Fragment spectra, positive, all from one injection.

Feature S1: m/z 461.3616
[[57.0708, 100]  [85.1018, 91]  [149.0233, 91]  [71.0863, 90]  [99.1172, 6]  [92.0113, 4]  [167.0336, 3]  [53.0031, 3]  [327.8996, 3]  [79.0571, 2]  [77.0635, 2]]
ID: Fragment formulas: 149.0233 C8H5O3+, 85.1018 C6H13+, 71.0863 C5H11+, 57.0708 C4H9+. [M+H]+ of C29H48O4; a weak lead is CC(C)CCCCCCCCOC(=O)c1ccccc1C(=O)OCCCCCCCC(C)C or something close to it. Class: Benzene and substituted derivatives. RT = 50.1 min.
Ranked candidates for C29H48O4 [M+H]+: 0.16 CC(C)CCCCCCCCOC(=O)c1ccccc1C(=O)OCCCCCCCC(C)C | 0.08 1-O-decyl 2-O-undecyl benzene-1,2-dicarboxylate, CCCCCCCCCCCOC(=O)c1ccccc1C(=O)OCCCCCCCCCC | 0.05 CC(C)CCCCCCCCCCOC(=O)c1ccccc1C(=O)OCCCCCC(C)C | 0.04 1-O-decyl 2-O-(9-methyldecyl) benzene-1,2-dicarboxylate, CCCCCCCCCCOC(=O)c1ccccc1C(=O)OCCCCCCCCC(C)C | 0.03 2-O-(8-methylnonyl) 1-O-undecyl benzene-1,2-dicarboxylate, CCCCCCCCCCCOC(=O)c1ccccc1C(=O)OCCCCCCCC(C)C | 0.64 something else

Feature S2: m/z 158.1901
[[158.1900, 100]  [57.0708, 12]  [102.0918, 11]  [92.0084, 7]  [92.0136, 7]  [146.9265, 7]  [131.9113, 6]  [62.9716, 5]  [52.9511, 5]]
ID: Ion formula C10H24N+; adduct and structure open. RT = 50.1 min

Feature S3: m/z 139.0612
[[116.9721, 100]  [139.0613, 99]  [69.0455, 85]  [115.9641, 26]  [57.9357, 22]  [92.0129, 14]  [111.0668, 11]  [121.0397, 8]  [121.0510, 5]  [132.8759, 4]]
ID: Neutral losses: CO to 111.0668. Small ions: 111.0668 C4H7N4+. RT = 50.2 min

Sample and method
Acquired on: Q Exactive
Method: iterative inclusion list acquisition
Material: sewage sludge
Data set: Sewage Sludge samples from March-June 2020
